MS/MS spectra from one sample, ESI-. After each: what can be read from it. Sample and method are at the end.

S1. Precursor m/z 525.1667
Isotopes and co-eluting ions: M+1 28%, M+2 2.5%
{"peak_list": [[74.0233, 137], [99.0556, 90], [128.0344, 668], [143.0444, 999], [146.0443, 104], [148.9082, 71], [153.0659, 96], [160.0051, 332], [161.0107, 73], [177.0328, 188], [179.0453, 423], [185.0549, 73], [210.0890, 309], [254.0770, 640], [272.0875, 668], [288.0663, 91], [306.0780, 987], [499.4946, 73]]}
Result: Ranked ion formulas (unconfirmed): C22H29N4O9S-, score 0.10. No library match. It comes off at 5.8 min. Energy setting: 30.

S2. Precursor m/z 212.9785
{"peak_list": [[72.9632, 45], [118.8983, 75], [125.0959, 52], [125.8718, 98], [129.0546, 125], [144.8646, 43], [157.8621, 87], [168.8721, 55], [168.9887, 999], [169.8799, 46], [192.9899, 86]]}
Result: Likely inorganic or metal-containing ion. Confidence 0.80. It comes off at 5.8 min. Energy setting: 30.

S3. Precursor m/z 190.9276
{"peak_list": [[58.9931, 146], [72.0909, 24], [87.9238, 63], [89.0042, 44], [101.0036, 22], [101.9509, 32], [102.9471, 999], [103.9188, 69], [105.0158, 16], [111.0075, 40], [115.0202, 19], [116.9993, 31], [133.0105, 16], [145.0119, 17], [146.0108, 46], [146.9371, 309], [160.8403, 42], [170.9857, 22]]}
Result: Likely inorganic or metal-containing ion. Confidence 0.80. It comes off at 5.8 min. Energy setting: 30.

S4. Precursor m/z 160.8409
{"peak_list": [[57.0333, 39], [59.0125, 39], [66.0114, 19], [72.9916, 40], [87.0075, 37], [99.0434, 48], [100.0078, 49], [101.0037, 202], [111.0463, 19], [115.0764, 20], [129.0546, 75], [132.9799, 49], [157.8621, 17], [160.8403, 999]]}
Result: Formula: undetermined. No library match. It comes off at 5.8 min. Energy setting: 30.

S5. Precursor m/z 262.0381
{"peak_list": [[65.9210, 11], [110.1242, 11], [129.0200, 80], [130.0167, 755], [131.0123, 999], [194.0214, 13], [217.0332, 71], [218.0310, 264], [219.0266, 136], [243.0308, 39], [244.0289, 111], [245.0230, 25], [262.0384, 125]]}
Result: Likely metal adduct ion. Confidence 0.60. It comes off at 5.9 min. Energy setting: 30.

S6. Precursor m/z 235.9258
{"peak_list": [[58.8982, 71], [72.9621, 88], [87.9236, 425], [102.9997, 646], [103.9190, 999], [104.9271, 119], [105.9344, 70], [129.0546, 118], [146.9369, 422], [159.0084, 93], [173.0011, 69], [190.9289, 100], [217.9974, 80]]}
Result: Likely inorganic or metal-containing ion. Confidence 0.80. It comes off at 5.9 min. Energy setting: 30.

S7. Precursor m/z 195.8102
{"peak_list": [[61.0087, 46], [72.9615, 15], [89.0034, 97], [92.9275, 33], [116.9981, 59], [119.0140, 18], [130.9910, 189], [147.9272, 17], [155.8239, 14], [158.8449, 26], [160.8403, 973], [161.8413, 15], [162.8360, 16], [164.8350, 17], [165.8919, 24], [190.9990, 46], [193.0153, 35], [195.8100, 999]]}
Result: Likely inorganic or metal-containing ion. Confidence 0.80. The spectrum may be mixed. It comes off at 6.0 min. Energy setting: 30.

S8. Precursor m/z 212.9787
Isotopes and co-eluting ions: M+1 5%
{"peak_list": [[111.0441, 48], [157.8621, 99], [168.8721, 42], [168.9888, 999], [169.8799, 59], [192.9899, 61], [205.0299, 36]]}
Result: Likely PFBA, O=C(O)C(F)(F)C(F)(F)C(F)(F)F (C4HF7O2, [M-H]-). This scan alone may not settle the call. Confidence 0.89. It comes off at 6.0 min. Energy setting: 30.
Peak assignments: m/z 168.9888 C3F7- loss of CO2
Candidates for C4HF7O2 [M-H]-, with the chance of each: PFBA, O=C(O)C(F)(F)C(F)(F)C(F)(F)F (0.89); other (0.11)

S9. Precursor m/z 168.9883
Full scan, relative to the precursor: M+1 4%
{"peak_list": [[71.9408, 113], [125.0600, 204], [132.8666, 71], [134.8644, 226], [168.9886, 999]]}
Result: Likely inorganic or metal-containing ion. Confidence 0.80. It comes off at 6.0 min. Energy setting: 30.

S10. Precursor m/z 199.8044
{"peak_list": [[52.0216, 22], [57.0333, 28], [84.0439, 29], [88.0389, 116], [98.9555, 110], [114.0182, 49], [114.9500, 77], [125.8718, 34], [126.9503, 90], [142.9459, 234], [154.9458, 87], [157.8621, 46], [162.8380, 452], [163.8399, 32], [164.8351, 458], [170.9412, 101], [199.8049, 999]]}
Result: Likely inorganic or metal-containing ion. Confidence 0.80. It comes off at 6.0 min. Energy setting: 30.

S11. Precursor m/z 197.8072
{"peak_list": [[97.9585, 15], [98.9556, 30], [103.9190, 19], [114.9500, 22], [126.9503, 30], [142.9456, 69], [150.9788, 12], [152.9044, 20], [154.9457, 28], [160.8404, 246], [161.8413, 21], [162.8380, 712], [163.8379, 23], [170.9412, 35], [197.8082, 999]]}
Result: Likely inorganic or metal-containing ion. Confidence 0.80. It comes off at 6.0 min. Energy setting: 30.

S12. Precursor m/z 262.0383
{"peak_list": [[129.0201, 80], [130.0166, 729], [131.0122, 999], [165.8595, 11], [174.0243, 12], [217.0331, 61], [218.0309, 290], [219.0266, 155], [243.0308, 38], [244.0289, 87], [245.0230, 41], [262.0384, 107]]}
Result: Likely metal adduct ion. Confidence 0.60. It comes off at 6.0 min. Energy setting: 30.

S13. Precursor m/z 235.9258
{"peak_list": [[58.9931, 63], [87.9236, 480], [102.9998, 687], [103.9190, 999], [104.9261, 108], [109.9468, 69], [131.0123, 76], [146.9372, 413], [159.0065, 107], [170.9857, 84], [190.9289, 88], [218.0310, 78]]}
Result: Likely inorganic or metal-containing ion. Confidence 0.80. It comes off at 6.1 min. Energy setting: 30.

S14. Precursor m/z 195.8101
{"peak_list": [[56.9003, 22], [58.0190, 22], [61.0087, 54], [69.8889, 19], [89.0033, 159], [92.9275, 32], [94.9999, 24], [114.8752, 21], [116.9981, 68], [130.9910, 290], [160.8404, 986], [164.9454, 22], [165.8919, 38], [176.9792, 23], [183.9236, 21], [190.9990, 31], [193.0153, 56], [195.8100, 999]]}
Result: Likely inorganic or metal-containing ion. Confidence 0.80. The spectrum may be mixed. It comes off at 6.1 min. Energy setting: 30.

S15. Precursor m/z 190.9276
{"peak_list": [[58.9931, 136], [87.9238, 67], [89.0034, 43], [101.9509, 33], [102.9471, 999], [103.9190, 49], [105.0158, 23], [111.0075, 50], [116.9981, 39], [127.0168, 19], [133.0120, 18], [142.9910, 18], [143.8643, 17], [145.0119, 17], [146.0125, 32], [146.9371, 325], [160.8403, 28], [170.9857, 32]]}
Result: Likely inorganic or metal-containing ion. Confidence 0.80. It comes off at 6.1 min. Energy setting: 30.

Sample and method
Species: Homo sapiens
Mass spectrometer: Agilent 6545 QTOF
Preparation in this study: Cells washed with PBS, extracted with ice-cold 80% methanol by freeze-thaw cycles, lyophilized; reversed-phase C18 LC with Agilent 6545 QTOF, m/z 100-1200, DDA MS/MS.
This injection: extract: 80% methanol; genotype: control (empty vector); material: breast cancer cells; strain: MDA-MB-231; chromatography: Reversed phase; Agilent InfityLab Poroshell 120 SB-C18 (100 x 2.1mm, 2.7um)
Data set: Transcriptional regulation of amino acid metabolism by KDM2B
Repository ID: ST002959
